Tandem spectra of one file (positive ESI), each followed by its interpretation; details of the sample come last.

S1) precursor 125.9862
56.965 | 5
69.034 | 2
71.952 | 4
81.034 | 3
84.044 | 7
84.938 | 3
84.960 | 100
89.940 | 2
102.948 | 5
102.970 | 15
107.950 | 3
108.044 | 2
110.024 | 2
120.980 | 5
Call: Reads as calcium adduct ion (CaC3H4NO2+). Estimated probability 0.65. Observed at 34 s.

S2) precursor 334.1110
70.065 | 6 [C4H8N+]
84.081 | 7 [C5H10N+]
86.097 | 6 [C5H12N+]
104.093 | 5
164.924 | 4
202.070 | 100 [C7H9N5NaO+]
225.060 | 4
328.074 | 4
334.113 | 31 [precursor]
Call: Tentatively N2,N2-Dimethylguanosine, CN(C)c1nc2c(ncn2C2OC(CO)C(O)C2O)c(=O)[nH]1 or a related isomer (C12H17N5O5, [M+Na]+). Likely class: Purine nucleosides. Estimated probability 0.53. Observed at 35 s.
Possible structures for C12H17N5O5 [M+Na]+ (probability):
- N2,N2-Dimethylguanosine, CN(C)c1nc2c(ncn2C2OC(CO)C(O)C2O)c(=O)[nH]1, p=38%
- not listed, p=62%

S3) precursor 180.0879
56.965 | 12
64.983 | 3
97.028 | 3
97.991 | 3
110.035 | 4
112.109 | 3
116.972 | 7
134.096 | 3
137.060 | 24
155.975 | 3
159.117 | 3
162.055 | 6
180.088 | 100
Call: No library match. Formula: undetermined. Fragments with one fitting formula: 134.096 C9H12N+, 110.035 C4H4N3O+. Observed at 35 s.

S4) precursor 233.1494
56.050 | 9 [C3H6N+]
74.060 | 100 [C3H8NO+]
84.044 | 2
84.960 | 2
85.028 | 30 [C4H5O2+]
86.096 | 17 [C5H12N+]
132.102 | 25 [C6H14NO2+]
173.081 | 3
187.144 | 12 [C9H19N2O2+ (loss of CH2O2)]
215.139 | 3
233.150 | 7 [precursor]
Call: Ion C10H21N2O4+, likely [M+H]+ of C10H20N2O4; structure open. Likely class: Carboxylic acids and derivatives. Estimated probability 0.97. Observed at 36 s.
Possible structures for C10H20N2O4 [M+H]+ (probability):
- Threonylleucine, CC(C)CC(NC(=O)C(N)C(C)O)C(=O)O, p=30%
- Thr-Ile, CCC(C)C(NC(=O)C(N)C(C)O)C(=O)O, p=10%
- not listed, p=60%

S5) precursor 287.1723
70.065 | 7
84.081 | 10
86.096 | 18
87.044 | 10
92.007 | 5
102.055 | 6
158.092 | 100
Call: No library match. Ranked ion formulas (unconfirmed): C12H23N4O4+ (score 0.09, explains 92%). Fragments with one fitting formula: 158.092 C6H12N3O2+, 102.055 C4H8NO2+, 87.044 C4H7O2+, 86.096 C5H12N+, 84.081 C5H10N+, 70.065 C4H8N+. Observed at 37 s.

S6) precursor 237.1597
53.052 | 3
56.906 | 3
72.081 | 52 [C4H10N+]
77.088 | 4
83.107 | 4
84.081 | 7 [C5H10N+]
90.968 | 4
95.122 | 4
107.049 | 56 [C7H7O+]
120.081 | 10 [C8H10N+]
123.108 | 4
132.079 | 4
149.061 | 17
178.086 | 5 [C10H12NO2+ (loss of C3H9N)]
192.101 | 7 [C11H14NO2+ (loss of C2H7N)]
219.114 | 4
220.133 | 100 [C13H18NO2+ (loss of NH3)]
237.159 | 43 [precursor]
Call: [M+H]+ of C13H20N2O2; best candidate, uncertain: N-(4-aminobutyl)-3-(4-hydroxyphenyl)propanimidic acid, NCCCCNC(=O)CCc1ccc(O)cc1. Estimated probability 0.62. Observed at 37 s.
Possible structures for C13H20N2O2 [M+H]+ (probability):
- N-(4-aminobutyl)-3-(4-hydroxyphenyl)propanimidic acid, NCCCCNC(=O)CCc1ccc(O)cc1, p=62%
- N-(4-aminobutyl)-3-(2-hydroxyphenyl)propanamide, NCCCCNC(=O)CCc1ccccc1O, p=4%
- not listed, p=34%

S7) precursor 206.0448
53.039 | 4 [C4H5+]
98.065 | 5
103.021 | 5
107.049 | 23 [C7H7O+ (loss of C3HNO3)]
108.044 | 19 [C6H6NO+ (loss of C4H2O3)]
117.850 | 6
121.966 | 5
149.061 | 6
157.014 | 6
161.108 | 5
206.045 | 100 [precursor]
Call: Ion formula probably C10H8NO4+. Estimated probability 0.71. Observed at 37 s.

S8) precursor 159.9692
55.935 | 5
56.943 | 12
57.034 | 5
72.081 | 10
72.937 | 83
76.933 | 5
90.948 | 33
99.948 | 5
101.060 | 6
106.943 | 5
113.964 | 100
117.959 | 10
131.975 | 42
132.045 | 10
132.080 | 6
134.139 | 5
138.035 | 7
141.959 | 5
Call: Likely inorganic or metal-containing ion. Estimated probability 0.80. Observed at 39 s.

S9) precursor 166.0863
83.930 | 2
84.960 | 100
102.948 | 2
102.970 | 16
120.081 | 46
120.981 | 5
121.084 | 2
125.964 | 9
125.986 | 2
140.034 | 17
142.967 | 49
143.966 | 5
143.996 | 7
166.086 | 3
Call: The ion is C9H12NO2+. Some main peaks are unassigned, so the spectrum may be mixed. Observed at 40 s.

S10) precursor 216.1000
93.070 | 3
96.044 | 23 [C5H6NO+]
121.065 | 100 [C8H9O+ (loss of C5H5NO)]
122.068 | 6
198.113 | 3
216.102 | 11 [precursor]
Call: Ion C13H14NO2+, likely [M+H]+ of C13H13NO2; structure open. Estimated probability 0.86. Observed at 42 s.

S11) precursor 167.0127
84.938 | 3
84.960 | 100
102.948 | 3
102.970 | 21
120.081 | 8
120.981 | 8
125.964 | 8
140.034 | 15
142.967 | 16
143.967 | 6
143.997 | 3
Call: Likely inorganic or metal-containing ion. Estimated probability 0.80. Observed at 45 s.

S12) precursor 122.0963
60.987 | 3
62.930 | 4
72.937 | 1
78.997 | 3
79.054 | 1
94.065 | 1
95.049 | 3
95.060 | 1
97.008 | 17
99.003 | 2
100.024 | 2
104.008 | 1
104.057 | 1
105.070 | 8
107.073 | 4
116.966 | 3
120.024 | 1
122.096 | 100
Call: Ion formula probably C8H12N+. Observed at 46 s.

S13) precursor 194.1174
58.066 | 18 [C3H8N+]
107.049 | 2
111.968 | 1
135.044 | 57 [C8H7O2+ (loss of C3H9N)]
136.047 | 2
188.925 | 2
194.117 | 100 [precursor]
Call: [M]+ of C11H16NO2; best candidate, uncertain: (4-carboxyphenyl)methyl-trimethylazanium, C[N+](C)(C)Cc1ccc(C(=O)O)cc1. Estimated probability 0.58. Observed at 51 s.
Possible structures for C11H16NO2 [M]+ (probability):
- (4-carboxyphenyl)methyl-trimethylazanium, C[N+](C)(C)Cc1ccc(C(=O)O)cc1, p=58%
- (3-carboxyphenyl)methyl-trimethylazanium, C[N+](C)(C)Cc1cccc(C(=O)O)c1, p=6%
- not listed, p=36%

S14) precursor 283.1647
62.918 | 4
83.060 | 9 [C4H7N2+]
99.098 | 4
101.060 | 8 [C5H9O2+]
105.070 | 5 [C8H9+]
111.998 | 5
151.018 | 5
157.858 | 5
183.113 | 22 [C9H15N2O2+]
189.772 | 5
208.883 | 6
266.139 | 6 [C14H20NO4+ (loss of NH3)]
283.164 | 100 [precursor]
Call: Ion formula probably C14H23N2O4+. Estimated probability 0.55. Observed at 54 s.

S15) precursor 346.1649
101.060 | 9 [C5H9O2+]
116.967 | 5
190.869 | 6
196.063 | 6
246.111 | 13 [C14H16NO3+]
285.135 | 33 [C17H19NO3+•]
339.665 | 6
346.164 | 100 [precursor]
Call: Ion formula probably C19H24NO5+. This scan alone may not settle the call. Estimated probability 0.70. Observed at 55 s.
Possible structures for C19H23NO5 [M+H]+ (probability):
- Tretoquinol, COc1cc(CC2NCCc3cc(O)c(O)cc32)cc(OC)c1OC, p=12%
- not listed, p=88%

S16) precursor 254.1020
51.896 | 5
55.055 | 10 [C4H7+]
68.887 | 6
79.109 | 7
83.037 | 6
83.049 | 8 [C5H7O+]
91.991 | 7
101.059 | 12 [C5H9O2+]
105.070 | 32 [C8H9+]
140.034 | 77 [C6H6NO3+]
154.049 | 100 [C7H8NO3+]
185.985 | 7
211.861 | 7
236.127 | 59
245.915 | 7
254.101 | 8 [precursor]
Call: Ion C12H16NO5+, likely [M+H]+ of C12H15NO5; structure open. Estimated probability 0.80. Observed at 60 s.

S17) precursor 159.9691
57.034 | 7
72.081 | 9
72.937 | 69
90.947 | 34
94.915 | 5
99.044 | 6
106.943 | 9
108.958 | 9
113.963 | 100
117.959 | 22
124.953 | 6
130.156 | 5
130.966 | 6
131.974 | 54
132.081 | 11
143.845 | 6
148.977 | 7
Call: Likely inorganic or metal-containing ion. Estimated probability 0.80. Observed at 61 s.

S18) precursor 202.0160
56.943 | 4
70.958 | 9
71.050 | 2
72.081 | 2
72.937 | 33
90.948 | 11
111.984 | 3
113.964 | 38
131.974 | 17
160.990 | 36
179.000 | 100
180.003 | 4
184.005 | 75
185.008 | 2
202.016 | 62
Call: Reads as iron adduct ion (FeC6H12NO3+). Estimated probability 0.88. Observed at 65 s.

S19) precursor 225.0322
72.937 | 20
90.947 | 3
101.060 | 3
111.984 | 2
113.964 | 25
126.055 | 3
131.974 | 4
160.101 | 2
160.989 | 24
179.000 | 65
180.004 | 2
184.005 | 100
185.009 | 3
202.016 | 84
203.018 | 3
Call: Reads as iron adduct ion (FeC8H13N2O2+). Estimated probability 0.86. Observed at 65 s.

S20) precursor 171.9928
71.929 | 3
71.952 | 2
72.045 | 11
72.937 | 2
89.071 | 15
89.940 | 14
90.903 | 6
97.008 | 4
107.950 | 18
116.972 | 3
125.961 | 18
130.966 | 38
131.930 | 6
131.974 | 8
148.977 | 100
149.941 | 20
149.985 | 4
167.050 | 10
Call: Likely inorganic or metal-containing ion. Estimated probability 0.80. Observed at 67 s.

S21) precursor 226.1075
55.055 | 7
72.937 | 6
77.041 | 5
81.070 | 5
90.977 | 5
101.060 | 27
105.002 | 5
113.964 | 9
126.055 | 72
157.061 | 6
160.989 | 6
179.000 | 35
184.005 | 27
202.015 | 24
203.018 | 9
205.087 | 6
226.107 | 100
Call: The ion is C11H16NO4+. This scan alone may not settle the call. Observed at 68 s.

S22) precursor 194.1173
58.066 | 18 [C3H8N+]
70.942 | 1
71.952 | 3
107.049 | 2
111.968 | 4
135.044 | 53 [C8H7O2+ (loss of C3H9N)]
136.048 | 3
194.117 | 100 [precursor]
Call: [M]+ of C11H16NO2; best candidate, uncertain: (4-carboxyphenyl)methyl-trimethylazanium, C[N+](C)(C)Cc1ccc(C(=O)O)cc1. Estimated probability 0.58. Observed at 71 s.
Possible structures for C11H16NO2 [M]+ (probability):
- (4-carboxyphenyl)methyl-trimethylazanium, C[N+](C)(C)Cc1ccc(C(=O)O)cc1, p=58%
- (3-carboxyphenyl)methyl-trimethylazanium, C[N+](C)(C)Cc1cccc(C(=O)O)c1, p=6%
- not listed, p=36%

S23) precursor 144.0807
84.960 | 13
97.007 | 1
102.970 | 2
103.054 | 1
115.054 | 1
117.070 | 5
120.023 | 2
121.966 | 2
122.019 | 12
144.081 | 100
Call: Likely inorganic or metal-containing ion. This scan alone may not settle the call. Estimated probability 0.78. Observed at 73 s.

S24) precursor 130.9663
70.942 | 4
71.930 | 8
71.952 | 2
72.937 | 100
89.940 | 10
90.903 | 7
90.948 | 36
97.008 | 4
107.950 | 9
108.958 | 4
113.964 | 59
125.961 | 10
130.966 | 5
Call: Likely inorganic or metal-containing ion. Estimated probability 0.80. Observed at 75 s.

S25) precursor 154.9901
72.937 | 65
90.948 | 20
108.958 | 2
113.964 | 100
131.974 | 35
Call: Likely inorganic or metal-containing ion. Estimated probability 0.80. Observed at 76 s.

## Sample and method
Sample origin: Rattus
Mass spectrometer: Q Exactive
Preparation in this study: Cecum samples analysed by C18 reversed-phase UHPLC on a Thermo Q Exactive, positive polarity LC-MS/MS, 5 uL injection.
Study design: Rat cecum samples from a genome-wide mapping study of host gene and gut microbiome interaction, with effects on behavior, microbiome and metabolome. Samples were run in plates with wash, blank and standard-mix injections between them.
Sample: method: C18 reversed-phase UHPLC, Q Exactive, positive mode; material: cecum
Data set: SEED - Rat Cecum
